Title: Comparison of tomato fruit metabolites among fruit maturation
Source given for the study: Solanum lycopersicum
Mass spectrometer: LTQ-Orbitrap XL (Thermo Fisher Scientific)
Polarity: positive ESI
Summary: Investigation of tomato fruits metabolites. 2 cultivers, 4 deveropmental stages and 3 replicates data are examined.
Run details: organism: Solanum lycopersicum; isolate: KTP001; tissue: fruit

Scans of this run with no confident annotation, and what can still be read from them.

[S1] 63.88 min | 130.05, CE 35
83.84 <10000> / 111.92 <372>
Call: Ion formula probably C5H8NO3+. This spectrum alone may not be enough to confirm it.

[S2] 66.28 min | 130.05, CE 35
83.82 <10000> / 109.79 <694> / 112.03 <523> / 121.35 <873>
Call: Ion formula probably C5H8NO3+. This spectrum alone may not be enough to confirm it.

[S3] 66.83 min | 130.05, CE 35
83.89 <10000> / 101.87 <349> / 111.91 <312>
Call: Ion formula probably C5H8NO3+. This spectrum alone may not be enough to confirm it.

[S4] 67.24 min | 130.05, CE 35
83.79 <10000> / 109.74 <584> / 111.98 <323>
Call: Ion formula probably C5H8NO3+. This spectrum alone may not be enough to confirm it.

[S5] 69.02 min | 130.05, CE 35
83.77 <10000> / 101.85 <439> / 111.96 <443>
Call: Ion formula probably C5H8NO3+. This spectrum alone may not be enough to confirm it.

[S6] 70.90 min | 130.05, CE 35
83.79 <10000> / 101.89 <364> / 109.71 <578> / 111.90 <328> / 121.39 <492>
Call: Ion formula probably C5H8NO3+. This spectrum alone may not be enough to confirm it.

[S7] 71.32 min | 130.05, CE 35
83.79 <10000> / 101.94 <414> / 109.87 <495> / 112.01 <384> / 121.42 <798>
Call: Ion formula probably C5H8NO3+. This spectrum alone may not be enough to confirm it.

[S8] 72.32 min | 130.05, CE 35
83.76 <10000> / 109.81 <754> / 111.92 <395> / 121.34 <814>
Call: Ion formula probably C5H8NO3+. This spectrum alone may not be enough to confirm it.

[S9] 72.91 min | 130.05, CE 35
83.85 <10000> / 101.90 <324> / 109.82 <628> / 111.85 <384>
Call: Ion formula probably C5H8NO3+. This spectrum alone may not be enough to confirm it.

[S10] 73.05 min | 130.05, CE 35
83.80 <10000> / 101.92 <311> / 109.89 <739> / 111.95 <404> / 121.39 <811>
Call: Ion formula probably C5H8NO3+. This spectrum alone may not be enough to confirm it.

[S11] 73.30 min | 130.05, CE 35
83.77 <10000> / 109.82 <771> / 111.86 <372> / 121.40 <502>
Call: Ion formula probably C5H8NO3+. This spectrum alone may not be enough to confirm it.

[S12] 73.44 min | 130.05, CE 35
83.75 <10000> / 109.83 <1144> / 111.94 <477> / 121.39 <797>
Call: Ion formula probably C5H8NO3+. This spectrum alone may not be enough to confirm it.

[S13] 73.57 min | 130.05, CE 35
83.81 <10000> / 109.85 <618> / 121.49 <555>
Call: Ion formula probably C5H8NO3+. This spectrum alone may not be enough to confirm it.

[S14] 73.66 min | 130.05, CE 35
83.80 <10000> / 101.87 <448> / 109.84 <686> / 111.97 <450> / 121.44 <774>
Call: Ion formula probably C5H8NO3+. This spectrum alone may not be enough to confirm it.

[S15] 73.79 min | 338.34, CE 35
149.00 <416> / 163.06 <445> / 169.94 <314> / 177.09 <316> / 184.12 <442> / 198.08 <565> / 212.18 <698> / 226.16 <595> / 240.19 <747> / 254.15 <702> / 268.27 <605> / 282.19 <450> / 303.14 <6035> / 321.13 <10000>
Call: Ion formula probably C22H44NO+. This spectrum alone may not be enough to confirm it.

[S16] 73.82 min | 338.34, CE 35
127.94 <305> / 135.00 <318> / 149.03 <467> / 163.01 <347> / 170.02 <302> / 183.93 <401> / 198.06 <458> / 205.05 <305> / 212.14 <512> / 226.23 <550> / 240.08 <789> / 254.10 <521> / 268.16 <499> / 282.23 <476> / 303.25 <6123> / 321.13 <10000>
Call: Ion formula probably C22H44NO+. This spectrum alone may not be enough to confirm it.
